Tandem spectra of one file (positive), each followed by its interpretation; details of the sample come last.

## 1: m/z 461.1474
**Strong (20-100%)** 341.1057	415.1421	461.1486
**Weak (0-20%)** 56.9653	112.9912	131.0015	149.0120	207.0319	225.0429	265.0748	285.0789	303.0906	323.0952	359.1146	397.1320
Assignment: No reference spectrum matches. Tentative formulas, best first: C23H26ClN2O6+, score 0.29. Losses from the precursor: CH2O2 to 415.1421. Eluted at 2.4 min.

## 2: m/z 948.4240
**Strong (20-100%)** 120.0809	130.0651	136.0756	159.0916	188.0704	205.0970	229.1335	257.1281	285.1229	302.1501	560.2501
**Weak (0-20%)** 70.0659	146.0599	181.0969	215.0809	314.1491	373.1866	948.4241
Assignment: C49H58N9O11+; most likely C49H57N9O11 as [M+H]+. No structure assigned. Likely class: Carboxylic acids and derivatives. Eluted at 2.4 min.
Peaks:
- 70.0659 C4H8N+
- 120.0809 C8H10N+
- 130.0651 C9H8N+
- 136.0756 C8H10NO+
- 146.0599 C9H8NO+
- 159.0916 C10H11N2+
- 181.0969 C9H13N2O2+
- 188.0704 C11H10NO2+
- 205.0970 C11H13N2O2+
- 215.0809 C10H9N5O+•
- 229.1335 C14H17N2O+
- 257.1281 C15H17N2O2+
- 302.1501 C16H20N3O3+
- 948.4241 C49H58N9O11+ (precursor)

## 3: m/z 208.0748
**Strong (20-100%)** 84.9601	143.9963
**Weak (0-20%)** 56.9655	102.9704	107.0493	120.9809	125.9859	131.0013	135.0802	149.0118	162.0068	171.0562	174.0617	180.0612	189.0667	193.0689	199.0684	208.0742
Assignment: Reads as calcium adduct ion (CaC8H17O2Na+). Eluted at 2.4 min.

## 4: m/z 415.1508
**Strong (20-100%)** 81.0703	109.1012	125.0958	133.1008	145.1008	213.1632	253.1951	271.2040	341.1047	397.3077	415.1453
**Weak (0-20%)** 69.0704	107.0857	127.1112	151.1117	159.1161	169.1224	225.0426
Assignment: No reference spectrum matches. No formula scored well. Low-mass fragments fit 133.1008 C10H13+, 109.1012 C8H13+, 107.0857 C8H11+, 81.0703 C6H9+, 69.0704 C5H9+. Eluted at 2.4 min.

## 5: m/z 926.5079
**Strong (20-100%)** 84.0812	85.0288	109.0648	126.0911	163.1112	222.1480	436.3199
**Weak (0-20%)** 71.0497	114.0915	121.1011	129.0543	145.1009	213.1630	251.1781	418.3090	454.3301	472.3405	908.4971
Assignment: C47H76NO17+; most likely C47H75NO17 as [M+H]+. No structure assigned. Likely class: Steroids and steroid derivatives. Eluted at 2.4 min.
Peaks:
- 71.0497 C4H7O+
- 84.0812 C5H10N+
- 85.0288 C4H5O2+
- 109.0648 C7H9O+
- 114.0915 C6H12NO+
- 121.1011 C9H13+
- 126.0911 C7H12NO+
- 129.0543 C6H9O3+
- 145.1009 C11H13+
- 163.1112 C11H15O+
- 436.3199 C26H44O5+•
- 454.3301 C26H46O6+•

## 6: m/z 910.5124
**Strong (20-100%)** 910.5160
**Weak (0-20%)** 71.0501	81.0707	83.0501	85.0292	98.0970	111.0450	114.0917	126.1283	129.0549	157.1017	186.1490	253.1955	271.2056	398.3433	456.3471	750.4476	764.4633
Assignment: C47H76NO16+; most likely C47H75NO16 as [M+H]+. No structure assigned. Likely class: Steroids and steroid derivatives. Eluted at 2.4 min.
Structure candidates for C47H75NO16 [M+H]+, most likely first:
- 25% CC(=O)OC1CC(C)CN2C3CC4C5CC=C6CC(OC7OC(CO)C(OC8OC(C)C(O)C(O)C8O)C(O)C7OC7OC(C)C(O)C(O)C7O)CCC6(C)C5CCC4(C)C3C(C)C12
- 11% CC(=O)N1CC(C)CCC12OC1CC3C4CC=C5CC(OC6OC(CO)C(OC7OC(C)C(O)C(O)C7O)C(O)C6OC6OC(C)C(O)C(O)C6O)CCC5(C)C4CCC3(C)C1C2C (in silico)
- 64% none of these
Peaks:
- 71.0501 C4H7O+
- 81.0707 C6H9+
- 83.0501 C5H7O+
- 85.0292 C4H5O2+
- 98.0970 C6H12N+
- 111.0450 C6H7O2+
- 114.0917 C6H12NO+
- 126.1283 C8H16N+
- 129.0549 C6H9O3+
- 157.1017 C12H13+
- 186.1490 C10H20NO2+
- 253.1955 C19H25+
- 271.2056 C19H27O+
- 398.3433 C27H44NO+
- 456.3471 C29H46NO3+
- 910.5160 C47H76NO16+ (precursor)

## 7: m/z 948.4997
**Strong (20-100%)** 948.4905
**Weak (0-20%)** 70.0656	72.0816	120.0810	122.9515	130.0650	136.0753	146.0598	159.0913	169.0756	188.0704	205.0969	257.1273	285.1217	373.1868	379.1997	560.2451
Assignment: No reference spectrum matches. No formula scored well. Low-mass fragments fit 130.0650 C9H8N+, 120.0810 C8H10N+, 72.0816 C4H10N+, 70.0656 C4H8N+. Commonly read as 130.0650 (indole methylene), 120.0810 (phenylalanine immonium), 70.0656 (proline immonium), though other structures fit. Eluted at 2.4 min.

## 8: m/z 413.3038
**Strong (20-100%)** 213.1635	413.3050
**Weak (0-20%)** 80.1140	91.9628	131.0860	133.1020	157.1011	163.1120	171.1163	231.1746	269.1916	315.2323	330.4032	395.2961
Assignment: C27H41O3+; most likely C27H40O3 as [M+H]+. No structure assigned. Likely class: Steroids and steroid derivatives. This scan alone may not settle the call. Eluted at 2.4 min.
Structure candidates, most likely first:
- 26% Calcipotriol, C=C1C(=CC=C2CCCC3(C)C2CCC3C(C)C=CC(O)C2CC2)CC(O)CC1O as [M+H]+
- 5% dihydroxy-24-oxocalciol, C=C1C(=CC=C2CCCC3(C)C2CCC3C(C)CCC(=O)C(C)(C)O)CC(O)CC1O as [M+H-H2O]+
- 5% C=C1C(=CC=C2CCCC3(C)C2CCC3C(C)C=CC=C(C)CO)CC(O)CC1O as [M+H]+
- 4% C=C1C(=CC=C2CCCC3(C)C2CCC3C(C)C=CCC(C)(O)CO)CC(O)CC1O as [M+H-H2O]+
- 4% C=C1C(=CC=C2CCCC3(C)C2CCC3C(C)C=C2CCCC2O)CC(O)CC1O as [M+H]+
- 56% none of these
Peaks:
- 131.0860 C10H11+
- 133.1020 C10H13+
- 157.1011 C12H13+
- 163.1120 C11H15O+
- 171.1163 C13H15+
- 213.1635 C16H21+
- 231.1746 C16H23O+
- 269.1916 C19H25O+
- 315.2323 C21H31O2+ (C6H10O lost)
- 395.2961 C27H39O2+ (H2O lost)
- 413.3050 C27H41O3+ (precursor)

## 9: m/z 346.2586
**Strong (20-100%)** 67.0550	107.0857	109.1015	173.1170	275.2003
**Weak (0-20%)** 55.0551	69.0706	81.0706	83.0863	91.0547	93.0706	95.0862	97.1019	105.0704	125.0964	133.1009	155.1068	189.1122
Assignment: C18H36NO5+; most likely C18H32O5 as [M+NH4]+. No structure assigned. Likely class: Fatty Acyls. Eluted at 2.5 min.
Peaks:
- 55.0551 C4H7+
- 67.0550 C5H7+
- 69.0706 C5H9+
- 81.0706 C6H9+
- 83.0863 C6H11+
- 91.0547 C7H7+
- 93.0706 C7H9+
- 95.0862 C7H11+
- 97.1019 C7H13+
- 105.0704 C8H9+
- 107.0857 C8H11+
- 109.1015 C8H13+
- 125.0964 C8H13O+
- 133.1009 C10H13+
- 155.1068 C9H15O2+
- 173.1170 C9H17O3+
- 189.1122 C9H17O4+
- 275.2003 C18H27O2+ (H9NO3 lost)

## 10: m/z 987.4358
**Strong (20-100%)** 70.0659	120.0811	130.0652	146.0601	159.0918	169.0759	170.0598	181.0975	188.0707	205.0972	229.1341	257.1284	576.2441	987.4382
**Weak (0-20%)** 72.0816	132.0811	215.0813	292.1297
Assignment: Ion formula probably C51H59N10O11+. Eluted at 2.6 min.
Peaks:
- 70.0659 C4H8N+
- 72.0816 C4H10N+
- 120.0811 C8H10N+
- 130.0652 C9H8N+
- 132.0811 C9H10N+
- 146.0601 C9H8NO+
- 159.0918 C10H11N2+
- 169.0759 C11H9N2+
- 170.0598 C11H8NO+
- 181.0975 C9H13N2O2+
- 188.0707 C11H10NO2+
- 205.0972 C11H13N2O2+
- 215.0813 C12H11N2O2+
- 229.1341 C14H17N2O+
- 257.1284 C15H17N2O2+
- 292.1297 C14H18N3O4+
- 987.4382 C51H59N10O11+ (precursor)

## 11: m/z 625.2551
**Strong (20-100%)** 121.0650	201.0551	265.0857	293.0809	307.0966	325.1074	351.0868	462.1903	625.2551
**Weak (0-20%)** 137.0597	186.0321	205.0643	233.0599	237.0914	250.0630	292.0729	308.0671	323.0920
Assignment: Tentatively Grossamide or its isomer, COc1cc(C2Oc3c(OC)cc(C=CC(=O)NCCc4ccc(O)cc4)cc3C2C(=O)NCCc2ccc(O)cc2)ccc1O (C36H36N2O8, [M+H]+). Eluted at 2.7 min.
Structure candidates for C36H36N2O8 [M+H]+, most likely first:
- 54% Grossamide or its isomer, COc1cc(C2Oc3c(OC)cc(C=CC(=O)NCCc4ccc(O)cc4)cc3C2C(=O)NCCc2ccc(O)cc2)ccc1O
- 3% COc1cc(C=C(C(=O)NCCc2ccc(O)cc2)C(=Cc2ccc(O)c(OC)c2)C(=O)NCCc2ccc(O)cc2)ccc1O
- 43% none of these
Peaks:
- 121.0650 C8H9O+
- 137.0597 C8H9O2+
- 201.0551 C12H9O3+
- 205.0643 C15H9O+
- 233.0599 C16H9O2+
- 237.0914 C16H13O2+
- 265.0857 C17H13O3+
- 292.0729 C18H12O4+•
- 293.0809 C18H13O4+
- 307.0966 C19H15O4+
- 323.0920 C19H15O5+
- 325.1074 C19H17O5+
- 351.0868 C20H15O6+
- 462.1903 C27H28NO6+
- 625.2551 C36H37N2O8+ (precursor)

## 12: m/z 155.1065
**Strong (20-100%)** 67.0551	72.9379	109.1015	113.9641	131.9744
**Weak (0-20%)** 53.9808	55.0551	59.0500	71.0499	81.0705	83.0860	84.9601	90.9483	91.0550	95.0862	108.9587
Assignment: C9H15O2+; most likely C9H14O2 as [M+H]+. No structure assigned. Much of the strong signal is not assigned to this ion. Eluted at 2.7 min.

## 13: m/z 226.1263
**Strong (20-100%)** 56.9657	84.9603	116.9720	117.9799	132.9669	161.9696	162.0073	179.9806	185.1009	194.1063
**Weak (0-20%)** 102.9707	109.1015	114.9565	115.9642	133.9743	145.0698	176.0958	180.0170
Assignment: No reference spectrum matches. No formula scored well. Low-mass fragments fit 109.1015 C8H13+. Eluted at 3.0 min.

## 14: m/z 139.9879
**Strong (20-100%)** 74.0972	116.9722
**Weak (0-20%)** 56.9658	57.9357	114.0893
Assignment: Reads as inorganic or metal-containing ion. This scan alone may not settle the call. Eluted at 3.0 min.

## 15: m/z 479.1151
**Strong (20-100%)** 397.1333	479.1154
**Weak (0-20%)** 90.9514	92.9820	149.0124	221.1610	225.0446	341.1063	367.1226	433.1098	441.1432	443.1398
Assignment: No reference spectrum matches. No formula scored well. Losses from the precursor: HCl to 443.1398, CH2O2 to 433.1098. Eluted at 3.2 min.

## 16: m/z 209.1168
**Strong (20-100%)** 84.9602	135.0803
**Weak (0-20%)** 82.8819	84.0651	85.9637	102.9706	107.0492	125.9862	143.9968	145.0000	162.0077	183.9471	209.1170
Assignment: Ion formula probably C12H17O3+. The call may need more than this one scan. Eluted at 3.4 min.
Peaks:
- 107.0492 C7H7O+
- 135.0803 C9H11O+ (C3H6O2 lost)
- 209.1170 C12H17O3+ (precursor)

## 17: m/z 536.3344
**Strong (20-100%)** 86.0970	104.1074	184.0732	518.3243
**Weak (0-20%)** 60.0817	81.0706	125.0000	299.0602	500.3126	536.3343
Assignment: Tentatively the lipid LPC 18:2;O (C26H50NO8P, [M+H]+). Eluted at 3.4 min.
Peaks:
- 60.0817 C3H10N+
- 86.0970 C5H12N+
- 104.1074 C5H14NO+
- 125.0000 C2H6O4P+
- 184.0732 C5H15NO4P+
- 518.3243 C26H49NO7P+ (H2O lost)
- 536.3343 C26H51NO8P+ (precursor)

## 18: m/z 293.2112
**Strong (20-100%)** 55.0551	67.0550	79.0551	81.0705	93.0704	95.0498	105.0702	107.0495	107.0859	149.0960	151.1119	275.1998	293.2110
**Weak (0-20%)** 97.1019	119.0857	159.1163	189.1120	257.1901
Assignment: Composition C18H29O3+; not identified further. Likely class: Fatty Acyls. Eluted at 3.4 min.
Peaks:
- 55.0551 C4H7+
- 67.0550 C5H7+
- 79.0551 C6H7+
- 81.0705 C6H9+
- 93.0704 C7H9+
- 95.0498 C6H7O+
- 97.1019 C7H13+
- 105.0702 C8H9+
- 107.0495 C7H7O+
- 107.0859 C8H11+
- 119.0857 C9H11+
- 149.0960 C10H13O+
- 151.1119 C10H15O+
- 159.1163 C12H15+
- 257.1901 C18H25O+ (2 H2O lost)
- 293.2110 C18H29O3+ (precursor)

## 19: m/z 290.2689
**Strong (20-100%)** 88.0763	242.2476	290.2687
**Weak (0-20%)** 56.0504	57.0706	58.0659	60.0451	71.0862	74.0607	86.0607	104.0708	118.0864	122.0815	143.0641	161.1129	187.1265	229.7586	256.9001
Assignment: C16H36NO3+; most likely C16H35NO3 as [M+H]+. No structure assigned. Likely class: Organonitrogen compounds. Eluted at 3.4 min.
Structure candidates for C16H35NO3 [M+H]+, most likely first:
- 49% N,N-bis(2-hydroxyethyl)dodecan-1-amine oxide, CCCCCCCCCCCC[N+]([O-])(CCO)CCO
- 51% none of these
Peaks:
- 56.0504 C3H6N+
- 57.0706 C4H9+
- 58.0659 C3H8N+
- 60.0451 C2H6NO+
- 71.0862 C5H11+
- 74.0607 C3H8NO+
- 86.0607 C4H8NO+
- 88.0763 C4H10NO+
- 104.0708 C4H10NO2+
- 118.0864 C5H12NO2+
- 122.0815 C4H12NO3+
- 242.2476 C15H32NO+ (CH4O2 lost)
- 290.2687 C16H36NO3+ (precursor)

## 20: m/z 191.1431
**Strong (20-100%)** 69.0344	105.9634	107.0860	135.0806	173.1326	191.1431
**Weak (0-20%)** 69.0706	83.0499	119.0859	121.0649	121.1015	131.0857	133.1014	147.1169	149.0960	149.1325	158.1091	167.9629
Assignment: C13H19O+; most likely C13H18O as [M+H]+. No structure assigned. Eluted at 3.6 min.
Structure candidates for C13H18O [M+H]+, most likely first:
- 42% Damascenone, CC=CC(=O)C1=C(C)C=CCC1(C)C
- 19% 4-[(E)-but-2-enylidene]-3,5,5-trimethylcyclohex-2-en-1-one, CC=CC=C1C(C)=CC(=O)CC1(C)C
- 6% 1,5,9-trimethylbicyclo[4.3.1]deca-4,8-dien-3-one, CC1=CC(=O)CC2(C)CC1CC=C2C
- 5% 4,8,8a-trimethyl-1,4a,5,6-tetrahydronaphthalen-2-one, CC1=CC(=O)CC2(C)C(C)=CCCC12
- 28% none of these
Peaks:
- 69.0344 C4H5O+
- 69.0706 C5H9+
- 83.0499 C5H7O+
- 107.0860 C8H11+ (C5H8O lost)
- 119.0859 C9H11+ (C4H8O lost)
- 121.0649 C8H9O+ (C5H10 lost)
- 121.1015 C9H13+ (C4H6O lost)
- 131.0857 C10H11+ (C3H8O lost)
- 133.1014 C10H13+ (C3H6O lost)
- 135.0806 C9H11O+ (C4H8 lost)
- 147.1169 C11H15+ (C2H4O lost)
- 149.0960 C10H13O+ (C3H6 lost)
- 149.1325 C11H17+ (C2H2O lost)
- 158.1091 C12H14+•
- 173.1326 C13H17+ (H2O lost)
- 191.1431 C13H19O+ (precursor)

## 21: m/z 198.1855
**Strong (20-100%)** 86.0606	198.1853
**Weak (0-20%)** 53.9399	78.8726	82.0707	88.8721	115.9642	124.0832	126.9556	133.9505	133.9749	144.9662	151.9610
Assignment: C12H24NO+; most likely C12H23NO as [M+H]+. No structure assigned. Eluted at 3.7 min.

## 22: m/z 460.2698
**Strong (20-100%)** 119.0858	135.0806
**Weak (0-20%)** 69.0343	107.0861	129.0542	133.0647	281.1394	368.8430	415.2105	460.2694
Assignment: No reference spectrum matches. No formula scored well. Low-mass fragments fit 135.0806 C9H11O+, 119.0858 C9H11+, 107.0861 C8H11+, 69.0343 C4H5O+. Eluted at 3.8 min.

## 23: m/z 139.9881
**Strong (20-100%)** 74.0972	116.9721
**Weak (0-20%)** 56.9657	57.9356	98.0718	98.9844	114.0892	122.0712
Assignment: Reads as inorganic or metal-containing ion. This scan alone may not settle the call. Eluted at 3.8 min.

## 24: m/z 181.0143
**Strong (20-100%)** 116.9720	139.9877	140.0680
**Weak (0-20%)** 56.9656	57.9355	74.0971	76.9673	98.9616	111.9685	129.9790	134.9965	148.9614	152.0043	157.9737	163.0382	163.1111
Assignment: Reads as inorganic or metal-containing ion. Eluted at 4.0 min.

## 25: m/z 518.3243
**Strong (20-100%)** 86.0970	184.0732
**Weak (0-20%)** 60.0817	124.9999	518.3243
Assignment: C26H49NO7P+; most likely C26H48NO7P as [M+H]+. No structure assigned. Likely class: Glycerophospholipids. Eluted at 4.0 min.
Peaks:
- 60.0817 C3H10N+
- 86.0970 C5H12N+
- 124.9999 C2H6O4P+
- 184.0732 C5H15NO4P+
- 518.3243 C26H49NO7P+ (precursor)

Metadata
Instrument: Orbitrap
Run type: pooled QC
Repository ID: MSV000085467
